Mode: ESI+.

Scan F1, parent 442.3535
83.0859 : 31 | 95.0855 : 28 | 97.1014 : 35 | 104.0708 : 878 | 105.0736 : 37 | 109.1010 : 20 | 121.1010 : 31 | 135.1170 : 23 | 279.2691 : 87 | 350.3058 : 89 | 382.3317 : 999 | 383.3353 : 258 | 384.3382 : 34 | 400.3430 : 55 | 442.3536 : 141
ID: Likely formula C25H47NO5 ([M+H]+, ion C25H48NO5+). Class: Carboxylic acids and derivatives. tR 1002 s.
Assigned peaks: 442.3536 = C25H48NO5+ precursor | 400.3430 = C23H46NO4+ loss of C2H2O | 382.3317 = C23H44NO3+ loss of C2H4O2 | 350.3058 = C22H40NO2+ loss of C3H8O3 | 279.2691 = C19H35O+ loss of C6H13NO4 | 104.0708 = C4H10NO2+

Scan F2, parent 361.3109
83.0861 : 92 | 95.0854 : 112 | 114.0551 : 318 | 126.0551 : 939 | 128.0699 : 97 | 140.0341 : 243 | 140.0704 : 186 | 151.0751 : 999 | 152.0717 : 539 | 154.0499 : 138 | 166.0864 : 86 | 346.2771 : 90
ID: Low-mass fragments fit 140.0341 C6H6NO3+, 114.0551 C5H8NO2+, 95.0854 C7H11+, 83.0861 C6H11+. tR 1018 s.

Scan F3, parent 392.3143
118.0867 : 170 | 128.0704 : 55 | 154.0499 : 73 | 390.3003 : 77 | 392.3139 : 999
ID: Ion formula probably C22H43NNaO3+. This ion alone may not settle the call. tR 1000 s.
Assigned peaks: 392.3139 = C22H43NNaO3+ precursor | 128.0704 = C6H10NO2+ | 118.0867 = C5H12NO2+

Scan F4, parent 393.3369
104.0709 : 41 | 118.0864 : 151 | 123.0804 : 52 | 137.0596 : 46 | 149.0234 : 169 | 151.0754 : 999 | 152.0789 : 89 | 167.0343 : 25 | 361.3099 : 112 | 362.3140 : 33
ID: Ion formula probably C25H45O3+. tR 1017 s.
Assigned peaks: 361.3099 = C24H41O2+ loss of CH4O | 151.0754 = C9H11O2+ | 137.0596 = C8H9O2+ | 123.0804 = C8H11O+

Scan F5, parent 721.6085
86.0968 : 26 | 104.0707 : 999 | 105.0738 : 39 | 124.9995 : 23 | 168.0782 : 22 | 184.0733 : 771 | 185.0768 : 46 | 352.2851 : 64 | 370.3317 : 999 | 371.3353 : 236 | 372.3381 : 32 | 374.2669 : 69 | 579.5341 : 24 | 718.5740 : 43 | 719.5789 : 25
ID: Ranked ion formulas (unconfirmed): C43H81N2O6+, score 0.12. Low-mass fragments fit 104.0707 C4H10NO2+. tR 1003 s.

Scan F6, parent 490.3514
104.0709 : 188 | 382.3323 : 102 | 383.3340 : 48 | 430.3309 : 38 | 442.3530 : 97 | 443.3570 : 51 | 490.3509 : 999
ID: Mass differences fit C2H4O2 to 430.3309. Low-mass fragments fit 104.0709 C4H10NO2+. tR 1002 s.

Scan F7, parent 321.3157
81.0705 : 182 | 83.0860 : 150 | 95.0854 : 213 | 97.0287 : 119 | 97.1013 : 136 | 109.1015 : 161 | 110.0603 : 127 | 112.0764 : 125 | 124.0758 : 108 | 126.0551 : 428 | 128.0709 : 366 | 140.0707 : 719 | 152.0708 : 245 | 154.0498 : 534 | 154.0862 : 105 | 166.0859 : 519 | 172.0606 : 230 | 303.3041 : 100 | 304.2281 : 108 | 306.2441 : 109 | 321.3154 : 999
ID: Ion formula probably C22H41O+. This ion alone may not settle the call. Much of the strong signal is not assigned to this ion. tR 1013 s.

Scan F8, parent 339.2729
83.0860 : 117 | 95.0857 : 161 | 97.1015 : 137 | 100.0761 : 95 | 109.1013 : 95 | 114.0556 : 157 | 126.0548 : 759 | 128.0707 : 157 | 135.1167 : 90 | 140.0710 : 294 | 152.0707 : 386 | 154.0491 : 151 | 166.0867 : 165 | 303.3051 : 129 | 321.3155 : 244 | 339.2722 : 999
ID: Ranked ion formulas (unconfirmed): C18H35N4O2+, score 0.13. Low-mass fragments fit 135.1167 C10H15+, 114.0556 C5H8NO2+, 109.1013 C8H13+, 97.1015 C7H13+, 95.0857 C7H11+, 83.0860 C6H11+. tR 1007 s.

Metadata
Organism: Melophlus (sponge)
Setting: Guam
Material: frozen sponge tissue
Method: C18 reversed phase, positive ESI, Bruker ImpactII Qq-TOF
Extract: dichloromethane-methanol (1:1)
Title: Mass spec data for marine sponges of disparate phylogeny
